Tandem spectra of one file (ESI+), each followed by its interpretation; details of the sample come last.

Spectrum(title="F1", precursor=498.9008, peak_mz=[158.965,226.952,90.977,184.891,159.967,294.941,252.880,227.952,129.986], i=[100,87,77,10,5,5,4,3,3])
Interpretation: Probably not a sample metabolite as such: salt cluster ion, C7H3O10F6Na6+. Eluted at 10.2 min.

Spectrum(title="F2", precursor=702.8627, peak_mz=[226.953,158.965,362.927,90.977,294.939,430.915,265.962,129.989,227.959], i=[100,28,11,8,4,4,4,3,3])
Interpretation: Probably not a sample metabolite as such: salt cluster ion, C7H14O21P2Na9+. Eluted at 10.3 min.

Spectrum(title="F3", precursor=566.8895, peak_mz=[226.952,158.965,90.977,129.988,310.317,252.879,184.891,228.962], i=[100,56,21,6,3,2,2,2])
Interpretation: Likely inorganic or metal-containing ion. Eluted at 10.1 min.

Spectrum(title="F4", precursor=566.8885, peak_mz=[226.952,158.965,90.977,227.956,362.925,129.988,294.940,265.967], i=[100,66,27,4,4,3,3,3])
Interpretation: Likely inorganic or metal-containing ion. Eluted at 10.6 min.

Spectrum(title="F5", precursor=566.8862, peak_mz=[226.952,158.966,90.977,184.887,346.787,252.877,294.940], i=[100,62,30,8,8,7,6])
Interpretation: Likely inorganic or metal-containing ion. Eluted at 9.0 min.

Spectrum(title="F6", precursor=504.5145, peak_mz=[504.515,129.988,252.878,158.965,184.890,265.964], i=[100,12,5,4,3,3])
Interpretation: Ion formula probably C32H67NNaO+. This ion alone may not settle the call. Eluted at 10.9 min.

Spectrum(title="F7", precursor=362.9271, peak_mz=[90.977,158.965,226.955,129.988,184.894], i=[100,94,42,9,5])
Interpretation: Likely inorganic or metal-containing ion. Eluted at 10.2 min.

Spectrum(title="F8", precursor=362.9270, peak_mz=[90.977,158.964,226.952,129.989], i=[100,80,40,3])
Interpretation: Likely inorganic or metal-containing ion. Eluted at 11.2 min.

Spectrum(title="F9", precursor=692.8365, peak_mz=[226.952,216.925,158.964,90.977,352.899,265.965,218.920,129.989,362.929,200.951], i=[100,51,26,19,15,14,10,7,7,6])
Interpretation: Likely inorganic or metal-containing ion. Eluted at 11.0 min.

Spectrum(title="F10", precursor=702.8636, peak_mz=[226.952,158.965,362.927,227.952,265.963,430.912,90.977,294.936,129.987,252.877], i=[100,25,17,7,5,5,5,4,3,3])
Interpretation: Probably not a sample metabolite as such: salt cluster ion, C7H14O21P2Na9+. Eluted at 9.8 min.

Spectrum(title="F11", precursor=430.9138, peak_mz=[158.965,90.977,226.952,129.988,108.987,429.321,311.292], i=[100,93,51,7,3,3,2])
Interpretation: Likely inorganic or metal-containing ion. Eluted at 10.9 min.

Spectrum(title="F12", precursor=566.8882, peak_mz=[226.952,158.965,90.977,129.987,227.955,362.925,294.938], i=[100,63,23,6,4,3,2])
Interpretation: Likely inorganic or metal-containing ion. Eluted at 11.1 min.

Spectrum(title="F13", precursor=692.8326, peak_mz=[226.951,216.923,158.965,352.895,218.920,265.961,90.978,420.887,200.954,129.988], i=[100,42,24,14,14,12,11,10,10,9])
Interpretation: Likely inorganic or metal-containing ion. Eluted at 10.5 min.

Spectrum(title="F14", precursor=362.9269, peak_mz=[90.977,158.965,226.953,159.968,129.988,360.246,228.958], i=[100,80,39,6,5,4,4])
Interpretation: Probably not a sample metabolite as such: salt cluster ion, C5H5O10Na6+. Eluted at 10.7 min.

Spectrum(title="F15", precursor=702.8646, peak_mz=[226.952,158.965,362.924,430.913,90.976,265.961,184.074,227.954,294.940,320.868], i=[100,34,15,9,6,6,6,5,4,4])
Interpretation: Probably not a sample metabolite as such: salt cluster ion, C7H14O21P2Na9+. Eluted at 9.3 min.

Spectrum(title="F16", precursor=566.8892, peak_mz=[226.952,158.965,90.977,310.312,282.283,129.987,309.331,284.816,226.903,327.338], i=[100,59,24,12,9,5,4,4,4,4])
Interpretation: Likely inorganic or metal-containing ion. Eluted at 9.6 min.

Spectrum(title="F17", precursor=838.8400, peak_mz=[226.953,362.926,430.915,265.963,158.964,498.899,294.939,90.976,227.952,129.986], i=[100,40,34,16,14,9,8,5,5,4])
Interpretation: Probably not a sample metabolite as such: salt cluster ion, C9H8O17F12P2Na7+. Eluted at 10.6 min.

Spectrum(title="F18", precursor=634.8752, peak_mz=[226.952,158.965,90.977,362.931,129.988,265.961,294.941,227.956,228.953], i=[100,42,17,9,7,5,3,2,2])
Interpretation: Likely inorganic or metal-containing ion. Eluted at 10.3 min.

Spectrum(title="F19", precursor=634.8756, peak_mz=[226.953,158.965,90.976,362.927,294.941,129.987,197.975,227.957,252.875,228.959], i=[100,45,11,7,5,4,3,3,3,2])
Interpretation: Likely inorganic or metal-containing ion. Eluted at 9.8 min.

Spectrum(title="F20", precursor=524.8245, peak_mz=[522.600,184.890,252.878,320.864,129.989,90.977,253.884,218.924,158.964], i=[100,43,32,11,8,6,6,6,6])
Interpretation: Likely inorganic or metal-containing ion. Eluted at 9.7 min.

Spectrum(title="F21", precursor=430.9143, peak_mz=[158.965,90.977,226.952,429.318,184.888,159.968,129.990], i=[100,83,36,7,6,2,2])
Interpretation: Probably not a sample metabolite as such: salt cluster ion, C6H6O12Na7+. Eluted at 10.4 min.

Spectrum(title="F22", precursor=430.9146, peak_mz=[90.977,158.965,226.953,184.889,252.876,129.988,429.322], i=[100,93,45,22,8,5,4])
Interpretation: Probably not a sample metabolite as such: salt cluster ion, C6H6O12Na7+. Eluted at 9.9 min.

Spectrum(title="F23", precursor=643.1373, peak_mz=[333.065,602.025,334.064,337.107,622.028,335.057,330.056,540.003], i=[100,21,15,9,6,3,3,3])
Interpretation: Ion formula probably C24H28N8NaO8S2+. Eluted at 3.9 min.

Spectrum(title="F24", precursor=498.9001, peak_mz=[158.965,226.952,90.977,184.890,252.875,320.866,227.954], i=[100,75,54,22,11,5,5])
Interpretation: Probably not a sample metabolite as such: salt cluster ion, C7H3O10F6Na6+. Eluted at 9.7 min.

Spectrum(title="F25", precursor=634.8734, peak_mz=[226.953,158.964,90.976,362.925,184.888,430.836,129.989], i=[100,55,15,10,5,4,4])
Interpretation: Likely inorganic or metal-containing ion. Eluted at 9.3 min.

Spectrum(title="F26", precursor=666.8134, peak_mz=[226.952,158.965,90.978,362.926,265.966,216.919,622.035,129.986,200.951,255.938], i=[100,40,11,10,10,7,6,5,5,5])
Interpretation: Likely inorganic or metal-containing ion. Eluted at 10.1 min.

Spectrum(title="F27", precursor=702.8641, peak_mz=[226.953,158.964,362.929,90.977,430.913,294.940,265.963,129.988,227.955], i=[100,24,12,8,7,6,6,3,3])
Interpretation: Probably not a sample metabolite as such: salt cluster ion, C7H14O21P2Na9+. Eluted at 10.8 min.

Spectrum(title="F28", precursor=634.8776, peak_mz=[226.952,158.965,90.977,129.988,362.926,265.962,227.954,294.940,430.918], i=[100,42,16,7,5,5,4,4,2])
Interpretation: Likely inorganic or metal-containing ion. Eluted at 10.9 min.

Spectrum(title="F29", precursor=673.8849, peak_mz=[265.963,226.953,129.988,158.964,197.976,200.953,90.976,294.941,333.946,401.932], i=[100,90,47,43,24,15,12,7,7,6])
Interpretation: Likely inorganic or metal-containing ion. Eluted at 11.1 min.

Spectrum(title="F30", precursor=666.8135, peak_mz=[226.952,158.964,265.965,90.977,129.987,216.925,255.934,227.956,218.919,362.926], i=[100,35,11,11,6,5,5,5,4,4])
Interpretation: Likely inorganic or metal-containing ion. Eluted at 10.8 min.

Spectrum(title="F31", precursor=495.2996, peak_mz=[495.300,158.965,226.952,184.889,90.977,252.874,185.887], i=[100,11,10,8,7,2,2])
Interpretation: Ion formula probably C29H45NaO3P+. This ion alone may not settle the call. Eluted at 9.2 min.

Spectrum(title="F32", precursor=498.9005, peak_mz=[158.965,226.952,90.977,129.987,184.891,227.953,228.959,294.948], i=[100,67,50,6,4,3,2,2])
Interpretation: Probably not a sample metabolite as such: salt cluster ion, C7H3O10F6Na6+. Eluted at 10.7 min.

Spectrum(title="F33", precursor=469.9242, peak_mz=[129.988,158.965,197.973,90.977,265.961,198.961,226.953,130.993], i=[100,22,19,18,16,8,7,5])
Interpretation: Likely inorganic or metal-containing ion. Eluted at 11.2 min.

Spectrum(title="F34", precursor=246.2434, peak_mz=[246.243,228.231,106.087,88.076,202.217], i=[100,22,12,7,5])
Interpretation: Composition C14H32NO2+; not identified further. Eluted at 4.5 min.
Peak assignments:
- 88.076 C4H10NO+ loss of C10H22O
- 106.087 C4H12NO2+ loss of C10H20
- 202.217 C12H28NO+ loss of C2H4O
- 246.243 C14H32NO2+ precursor
Chance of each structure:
- 2-[decyl(2-hydroxyethyl)amino]ethanol, CCCCCCCCCCN(CCO)CCO as [M+H]+: 0.16
- Myristic acid, CCCCCCCCCCCCCC(=O)O as [M+NH4]+: 0.06
- something else: 0.78

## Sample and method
Listed for the study as a whole: Mus musculus, Trypanosoma cruzi
MS platform: impact
Run details: method: LC-MS C18 positive ESI, maXis Impact
Tags: Chagas, fecal, Trypanosoma cruzi
